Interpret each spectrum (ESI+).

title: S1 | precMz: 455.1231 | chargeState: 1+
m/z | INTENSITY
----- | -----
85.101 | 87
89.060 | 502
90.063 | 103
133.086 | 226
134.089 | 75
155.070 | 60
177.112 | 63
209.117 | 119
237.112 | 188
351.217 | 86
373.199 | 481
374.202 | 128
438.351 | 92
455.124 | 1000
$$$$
Small ions: 89.060 C4H9O2+, 85.101 C6H13+. Commonly read as 89.060 (polyethylene glycol unit), though other structures fit. No formula scored well. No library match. Retention time: 10.6 min.

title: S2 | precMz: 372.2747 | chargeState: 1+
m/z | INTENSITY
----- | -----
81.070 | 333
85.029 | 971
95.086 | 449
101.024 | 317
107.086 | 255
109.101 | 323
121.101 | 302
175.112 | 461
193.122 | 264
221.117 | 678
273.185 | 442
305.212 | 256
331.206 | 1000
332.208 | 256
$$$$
Small ions: 121.101 C9H13+, 109.101 C8H13+, 107.086 C8H11+, 101.024 C4H5O3+, 95.086 C7H11+, 85.029 C4H5O2+, 81.070 C6H9+. No formula scored well. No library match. Retention time: 10.6 min.

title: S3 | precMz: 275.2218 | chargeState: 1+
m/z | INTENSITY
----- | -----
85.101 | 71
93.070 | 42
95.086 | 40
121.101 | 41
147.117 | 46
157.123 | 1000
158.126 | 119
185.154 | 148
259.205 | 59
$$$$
Small ions: 85.101 C6H13+. No formula scored well. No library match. Retention time: 10.6 min.

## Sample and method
Source given for the study: environmental samples
Instrument: Q Exactive
Preparation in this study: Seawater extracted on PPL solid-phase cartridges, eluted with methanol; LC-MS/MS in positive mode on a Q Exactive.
Sample metadata: extract: PPL solid-phase extraction; material: seawater dissolved organic matter; method: positive mode
Dataset: Marine DOM Hawaii K-Bay Survey
Accession: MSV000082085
